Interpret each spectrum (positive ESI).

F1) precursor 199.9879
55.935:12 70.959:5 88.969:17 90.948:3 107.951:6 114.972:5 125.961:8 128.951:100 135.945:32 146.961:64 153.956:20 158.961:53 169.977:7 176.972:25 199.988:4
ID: Likely inorganic or metal-containing ion. Confidence 0.80. It comes off at 179 s.

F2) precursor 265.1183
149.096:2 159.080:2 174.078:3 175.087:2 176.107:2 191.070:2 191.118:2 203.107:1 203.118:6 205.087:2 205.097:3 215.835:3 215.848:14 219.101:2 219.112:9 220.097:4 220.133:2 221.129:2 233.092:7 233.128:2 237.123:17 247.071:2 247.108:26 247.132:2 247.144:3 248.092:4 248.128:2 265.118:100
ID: C13H17N2O4+; most likely C13H16N2O4 as [M+H]+. No structure assigned. Confidence 0.88. It comes off at 179 s.
Assigned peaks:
- 149.096 = C10H13O+
- 159.080 = C11H11O+
- 174.078 = C10H10N2O+•
- 175.087 = C10H11N2O+
- 176.107 = C11H14NO+
- 191.070 = C11H11O3+
- 191.118 = C11H15N2O+
- 203.118 = C12H15N2O+
- 205.087 = C12H13O3+
- 205.097 = C11H13N2O2+
- 219.112 = C12H15N2O2+
- 220.097 = C12H14NO3+
- 221.129 = C12H17N2O2+
- 233.092 = C12H13N2O3+
- 237.123 = C12H17N2O3+
- 247.108 = C13H15N2O3+
- 248.092 = C13H14NO4+
- 265.118 = C13H17N2O4+ (precursor)

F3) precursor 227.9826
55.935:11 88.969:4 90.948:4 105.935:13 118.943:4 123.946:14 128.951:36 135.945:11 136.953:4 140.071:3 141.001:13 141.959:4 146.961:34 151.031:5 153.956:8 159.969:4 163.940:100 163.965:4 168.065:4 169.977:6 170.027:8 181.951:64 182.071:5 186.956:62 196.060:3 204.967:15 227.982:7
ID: Likely inorganic or metal-containing ion. Confidence 0.80. It comes off at 180 s.

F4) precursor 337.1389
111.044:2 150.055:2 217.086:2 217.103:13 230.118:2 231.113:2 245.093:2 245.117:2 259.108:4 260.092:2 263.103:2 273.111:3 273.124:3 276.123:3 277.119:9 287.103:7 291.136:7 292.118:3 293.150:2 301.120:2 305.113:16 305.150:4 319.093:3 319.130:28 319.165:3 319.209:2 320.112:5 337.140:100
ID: Tentative composition C16H21N2O6+. Confidence 0.81. It comes off at 184 s.
Assigned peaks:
- 111.044 = C6H7O2+
- 150.055 = C8H8NO2+
- 217.086 = C13H13O3+
- 230.118 = C14H16NO2+
- 231.113 = C13H15N2O2+
- 245.093 = C13H13N2O3+
- 245.117 = C15H17O3+
- 259.108 = C14H15N2O3+
- 260.092 = C14H14NO4+
- 263.103 = C13H15N2O4+
- 273.124 = C15H17N2O3+
- 276.123 = C15H18NO4+
- 277.119 = C14H17N2O4+
- 287.103 = C15H15N2O4+
- 292.118 = C15H18NO5+
- 293.150 = C15H21N2O4+
- 305.113 = C15H17N2O5+
- 319.130 = C16H19N2O5+
- 337.140 = C16H21N2O6+ (precursor)

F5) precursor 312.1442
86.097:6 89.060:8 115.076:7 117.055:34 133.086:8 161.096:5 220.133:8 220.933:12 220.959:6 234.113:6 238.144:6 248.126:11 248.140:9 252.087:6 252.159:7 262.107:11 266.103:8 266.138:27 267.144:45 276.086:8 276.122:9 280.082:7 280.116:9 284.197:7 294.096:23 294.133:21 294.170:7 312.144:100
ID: C15H22NO6+; most likely C15H21NO6 as [M+H]+. No structure assigned. Confidence 0.89. It comes off at 186 s.
Assigned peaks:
- 86.097 = C5H12N+
- 89.060 = C4H9O2+
- 115.076 = C6H11O2+
- 117.055 = C5H9O3+
- 133.086 = C6H13O3+
- 161.096 = C11H13O+
- 220.133 = C13H18NO2+
- 234.113 = C13H16NO3+
- 238.144 = C13H20NO3+
- 252.087 = C12H14NO5+
- 262.107 = C14H16NO4+
- 266.103 = C13H16NO5+
- 266.138 = C14H20NO4+
- 312.144 = C15H22NO6+ (precursor)

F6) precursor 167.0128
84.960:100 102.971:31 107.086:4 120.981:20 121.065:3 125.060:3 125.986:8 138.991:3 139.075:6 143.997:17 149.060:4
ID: Likely inorganic or metal-containing ion. Confidence 0.80. It comes off at 186 s.

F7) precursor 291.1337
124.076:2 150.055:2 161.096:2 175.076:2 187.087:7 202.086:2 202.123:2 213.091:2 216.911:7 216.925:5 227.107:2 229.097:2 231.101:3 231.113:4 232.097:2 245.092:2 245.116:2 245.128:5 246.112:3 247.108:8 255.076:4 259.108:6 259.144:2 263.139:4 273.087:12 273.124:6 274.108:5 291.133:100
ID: The ion is C15H19N2O4+. Possibly formed in the source. Confidence 0.99. It comes off at 187 s.
Assigned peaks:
- 124.076 = C7H10NO+
- 150.055 = C8H8NO2+
- 161.096 = C11H13O+
- 175.076 = C11H11O2+
- 187.087 = C11H11N2O+
- 202.086 = C12H12NO2+
- 202.123 = C13H16NO+
- 213.091 = C14H13O2+
- 229.097 = C13H13N2O2+
- 231.101 = C14H15O3+
- 231.113 = C13H15N2O2+
- 232.097 = C13H14NO3+
- 245.092 = C13H13N2O3+
- 245.128 = C14H17N2O2+
- 246.112 = C14H16NO3+
- 247.108 = C13H15N2O3+
- 259.108 = C14H15N2O3+
- 263.139 = C14H19N2O3+
- 273.124 = C15H17N2O3+
- 274.108 = C15H16NO4+
- 291.133 = C15H19N2O4+ (precursor)

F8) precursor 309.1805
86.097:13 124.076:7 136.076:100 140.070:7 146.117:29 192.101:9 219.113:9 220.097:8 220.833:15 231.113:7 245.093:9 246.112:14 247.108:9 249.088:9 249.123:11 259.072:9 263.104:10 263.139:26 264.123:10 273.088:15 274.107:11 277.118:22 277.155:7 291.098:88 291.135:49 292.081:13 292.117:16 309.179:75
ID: C16H25N2O4+; most likely C16H24N2O4 as [M+H]+. No structure assigned. It comes off at 188 s.

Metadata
Source given for the study: Synechococcus and Environmental
Instrument: Q-Exactive HF
Preparation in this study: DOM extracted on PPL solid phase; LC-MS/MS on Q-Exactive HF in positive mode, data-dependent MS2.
Study design: An interlaboratory comparison of dissolved organic matter (DOM) samples analysed by LC-MS/MS in one lab. Samples include environmental and Synechococcus-derived DOM extracts, with dilution or mixing series, plus blanks and a QC mix.
Method: Q-Exactive HF, positive mode, MS2
Project: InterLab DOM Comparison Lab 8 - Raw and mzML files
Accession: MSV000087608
